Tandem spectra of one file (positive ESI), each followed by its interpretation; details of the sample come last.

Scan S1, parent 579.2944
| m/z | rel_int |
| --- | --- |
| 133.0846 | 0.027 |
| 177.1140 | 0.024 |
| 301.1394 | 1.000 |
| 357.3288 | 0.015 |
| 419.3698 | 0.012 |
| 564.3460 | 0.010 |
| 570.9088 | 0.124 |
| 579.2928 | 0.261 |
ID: Ion formula probably C32H44NaO8+. (p = 0.69). Elutes at 166 s.

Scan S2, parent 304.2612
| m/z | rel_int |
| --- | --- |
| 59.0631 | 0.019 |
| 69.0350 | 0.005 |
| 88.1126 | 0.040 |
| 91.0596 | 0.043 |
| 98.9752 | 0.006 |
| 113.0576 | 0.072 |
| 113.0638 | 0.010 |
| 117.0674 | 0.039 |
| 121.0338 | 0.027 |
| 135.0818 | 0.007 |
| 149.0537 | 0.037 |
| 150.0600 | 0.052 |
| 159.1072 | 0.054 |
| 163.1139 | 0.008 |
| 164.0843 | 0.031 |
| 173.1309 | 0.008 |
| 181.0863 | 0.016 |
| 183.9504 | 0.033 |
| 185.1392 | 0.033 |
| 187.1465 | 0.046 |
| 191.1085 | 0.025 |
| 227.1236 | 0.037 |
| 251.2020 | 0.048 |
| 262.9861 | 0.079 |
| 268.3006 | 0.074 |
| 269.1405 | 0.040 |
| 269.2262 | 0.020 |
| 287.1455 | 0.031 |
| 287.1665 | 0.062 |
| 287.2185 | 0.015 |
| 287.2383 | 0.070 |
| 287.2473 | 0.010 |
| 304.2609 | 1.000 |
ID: The ion is C18H35NNaO+. This ion alone may not settle the call. Elutes at 164 s.

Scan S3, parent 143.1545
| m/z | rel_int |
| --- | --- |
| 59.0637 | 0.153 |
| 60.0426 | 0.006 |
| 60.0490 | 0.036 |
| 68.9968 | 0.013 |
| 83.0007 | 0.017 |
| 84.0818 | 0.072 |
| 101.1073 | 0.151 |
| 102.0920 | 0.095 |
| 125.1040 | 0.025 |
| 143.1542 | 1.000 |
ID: Losses from the precursor: C3H6 to 101.1073, C3H9N to 84.0818. Ion formula probably C8H19N2+. This spectrum alone may not be enough to confirm it. Elutes at 166 s.

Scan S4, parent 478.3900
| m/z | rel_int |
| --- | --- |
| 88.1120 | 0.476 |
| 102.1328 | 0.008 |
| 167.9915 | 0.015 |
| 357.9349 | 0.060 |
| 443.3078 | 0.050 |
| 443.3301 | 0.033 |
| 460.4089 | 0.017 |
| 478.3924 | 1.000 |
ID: Small ions: 88.1120 C5H14N+. Formula candidates: C29H52NO4+ (41% of fragment height). Elutes at 168 s.

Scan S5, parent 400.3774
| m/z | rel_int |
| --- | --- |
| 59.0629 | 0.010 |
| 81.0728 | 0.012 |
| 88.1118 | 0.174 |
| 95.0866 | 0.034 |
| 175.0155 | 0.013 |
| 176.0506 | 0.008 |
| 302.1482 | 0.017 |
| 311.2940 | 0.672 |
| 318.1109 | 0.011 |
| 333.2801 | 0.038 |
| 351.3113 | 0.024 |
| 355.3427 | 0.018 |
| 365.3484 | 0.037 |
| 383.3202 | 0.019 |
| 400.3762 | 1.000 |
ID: Ion formula probably C24H50NO3+. (p = 0.75). Elutes at 168 s.
Structure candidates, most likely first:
  2-hydroxyethyl-dimethyl-(2-octadecanoyloxyethyl)azanium, CCCCCCCCCCCCCCCCCC(=O)OCC[N+](C)(C)CCO as [M]+: 0.10
  23-oxotetracosanoic acid, CC(=O)CCCCCCCCCCCCCCCCCCCCCC(=O)O as [M+NH4]+: 0.04
  not listed: 0.86

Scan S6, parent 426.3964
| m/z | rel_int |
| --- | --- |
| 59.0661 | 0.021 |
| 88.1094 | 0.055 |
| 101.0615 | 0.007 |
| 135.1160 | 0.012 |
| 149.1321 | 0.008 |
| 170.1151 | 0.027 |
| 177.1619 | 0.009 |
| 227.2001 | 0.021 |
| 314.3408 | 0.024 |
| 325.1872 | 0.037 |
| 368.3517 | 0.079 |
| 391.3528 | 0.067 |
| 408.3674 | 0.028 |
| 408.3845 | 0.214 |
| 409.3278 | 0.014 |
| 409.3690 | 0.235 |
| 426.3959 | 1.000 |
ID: Losses from the precursor: NH3 to 409.3690, H2O to 408.3845. Ion formula probably C26H52NO3+. This scan alone may not settle the call. (p = 0.63). Elutes at 165 s.

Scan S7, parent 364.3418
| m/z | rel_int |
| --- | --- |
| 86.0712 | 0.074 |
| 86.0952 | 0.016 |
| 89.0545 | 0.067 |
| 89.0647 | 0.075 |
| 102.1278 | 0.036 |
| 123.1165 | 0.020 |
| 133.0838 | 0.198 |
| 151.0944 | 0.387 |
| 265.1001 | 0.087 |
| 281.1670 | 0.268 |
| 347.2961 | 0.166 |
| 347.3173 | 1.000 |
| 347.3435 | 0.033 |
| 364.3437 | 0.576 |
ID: Ion formula probably C20H46NO4+. This ion alone may not settle the call. Elutes at 165 s.

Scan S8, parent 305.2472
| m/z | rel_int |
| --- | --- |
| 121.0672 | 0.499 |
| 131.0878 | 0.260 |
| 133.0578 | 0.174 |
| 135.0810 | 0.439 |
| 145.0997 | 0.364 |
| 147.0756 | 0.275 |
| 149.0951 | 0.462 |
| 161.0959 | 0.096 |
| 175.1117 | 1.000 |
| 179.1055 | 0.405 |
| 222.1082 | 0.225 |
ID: Small ions: 135.0810 C9H11O+. Elutes at 167 s.

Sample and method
Organism or sample type: Mus musculus
Study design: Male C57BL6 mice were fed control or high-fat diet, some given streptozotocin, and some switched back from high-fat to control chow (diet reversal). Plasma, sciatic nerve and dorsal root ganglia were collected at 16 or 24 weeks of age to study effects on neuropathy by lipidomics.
Time: 16 weeks of age
Treatment: high-fat diet
Material: dorsal root ganglia
Strain: C57BL/6
Data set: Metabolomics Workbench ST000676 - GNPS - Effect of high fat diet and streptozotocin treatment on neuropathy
